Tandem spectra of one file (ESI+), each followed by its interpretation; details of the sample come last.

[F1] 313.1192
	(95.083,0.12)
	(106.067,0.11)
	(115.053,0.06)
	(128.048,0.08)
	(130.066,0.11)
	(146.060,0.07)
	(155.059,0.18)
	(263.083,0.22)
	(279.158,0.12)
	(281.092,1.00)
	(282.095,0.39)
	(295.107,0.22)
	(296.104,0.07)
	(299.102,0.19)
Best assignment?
Precursor loses H2O to 295.107, CH4O to 281.092. Formula: undetermined. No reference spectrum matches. It comes off at 15.6 min.

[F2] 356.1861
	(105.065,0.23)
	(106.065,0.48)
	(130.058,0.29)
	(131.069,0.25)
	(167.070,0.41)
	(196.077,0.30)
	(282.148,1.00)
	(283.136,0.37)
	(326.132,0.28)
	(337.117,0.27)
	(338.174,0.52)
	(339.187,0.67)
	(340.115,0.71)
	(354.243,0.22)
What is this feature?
Best ion formula, uncertain: C21H26NO4+. Much of the strong signal is not assigned to this ion. It comes off at 15.6 min.

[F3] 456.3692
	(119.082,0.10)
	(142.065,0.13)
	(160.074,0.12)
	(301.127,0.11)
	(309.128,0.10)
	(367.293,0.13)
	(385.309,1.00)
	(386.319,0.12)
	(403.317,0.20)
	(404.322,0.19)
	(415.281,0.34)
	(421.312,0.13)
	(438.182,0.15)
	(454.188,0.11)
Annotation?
Best ion formula, uncertain: C26H50NO5+. Likely class: Steroids and steroid derivatives. Confidence 0.66. It comes off at 15.6 min.
Peak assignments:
  m/z 403.317 C26H43O3+
  m/z 385.309 C26H41O2+
  m/z 160.074 C10H10NO+
Candidates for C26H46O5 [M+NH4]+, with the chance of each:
  CC(O)C(O)CCC(C)C1CCC2C3C(O)CC4CC(O)CCC4(C)C3CC(O)C12C (0.38)
  CC(CCC(O)CCO)C1CCC2C3C(O)CC4CC(O)CCC4(C)C3CC(O)C12C (0.10)
  other (0.52)

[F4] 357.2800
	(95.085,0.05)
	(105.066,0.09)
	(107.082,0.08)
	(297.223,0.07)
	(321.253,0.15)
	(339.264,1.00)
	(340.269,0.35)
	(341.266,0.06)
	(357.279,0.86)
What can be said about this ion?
Best ion formula, uncertain: C24H37O2+. Confidence 0.60. It comes off at 15.7 min.
Peak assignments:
  m/z 357.279 precursor
  m/z 339.264 C24H35O+
  m/z 321.253 C24H33+
  m/z 297.223 C21H29O+
  m/z 95.085 C7H11+

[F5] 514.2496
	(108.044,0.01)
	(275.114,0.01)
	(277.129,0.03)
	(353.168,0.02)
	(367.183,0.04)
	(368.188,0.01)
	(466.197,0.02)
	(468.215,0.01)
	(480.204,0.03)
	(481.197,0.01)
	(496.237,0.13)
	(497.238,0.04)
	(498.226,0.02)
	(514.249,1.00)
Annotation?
Precursor loses H2O to 496.237. Formula: undetermined. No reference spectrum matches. It comes off at 15.8 min.

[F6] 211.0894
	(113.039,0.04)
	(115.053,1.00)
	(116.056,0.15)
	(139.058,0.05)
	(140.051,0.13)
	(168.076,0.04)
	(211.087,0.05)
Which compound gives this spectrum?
Candidate ion formulas, none certain: C10H15N2OS+, score 0.31. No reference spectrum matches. It comes off at 15.8 min.

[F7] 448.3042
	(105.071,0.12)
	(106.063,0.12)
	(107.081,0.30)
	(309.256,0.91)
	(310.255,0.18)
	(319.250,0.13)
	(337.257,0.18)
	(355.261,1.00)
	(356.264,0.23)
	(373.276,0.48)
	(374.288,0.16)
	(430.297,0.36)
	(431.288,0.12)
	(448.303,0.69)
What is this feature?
C26H42NO5+; most likely C26H41NO5 as [M+H]+. No structure assigned. Confidence 0.76. It comes off at 15.8 min.
Peak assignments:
  m/z 448.303 precursor
  m/z 430.297 C26H40NO4+
  m/z 373.276 C24H37O3+
  m/z 355.261 C24H35O2+
  m/z 310.255 C22H32N+
  m/z 309.256 C23H33+
  m/z 106.063 C7H8N+
  m/z 105.071 C8H9+

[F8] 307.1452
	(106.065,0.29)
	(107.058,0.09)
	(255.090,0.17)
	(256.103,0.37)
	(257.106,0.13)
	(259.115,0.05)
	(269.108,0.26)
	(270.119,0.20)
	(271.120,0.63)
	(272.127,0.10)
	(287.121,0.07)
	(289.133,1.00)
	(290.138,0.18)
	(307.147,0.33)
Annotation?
C19H19N2O2+; most likely C19H18N2O2 as [M+H]+. No structure assigned. Confidence 0.81. It comes off at 15.9 min.
Peak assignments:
  m/z 289.133 C19H17N2O+
  m/z 271.120 C19H15N2+
  m/z 255.090 C18H11N2+
  m/z 106.065 C7H8N+

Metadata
Sample origin: Bacillus tequilensis
Instrument: micrOTOF-Q II
Preparation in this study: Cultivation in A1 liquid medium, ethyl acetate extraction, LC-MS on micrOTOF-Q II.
Study design: Marine bacteria isolated from Brazilian waters were grown in A1 liquid medium and extracted with ethyl acetate. The design compares different isolates against a medium-only control.
Method: micrOTOF-Q II
Material: bacterial culture extract
Extract: ethyl acetate
Medium: A1 liquid medium
Strain: BRB-191
Data set: Marine Bacteria from Sao / Brazil
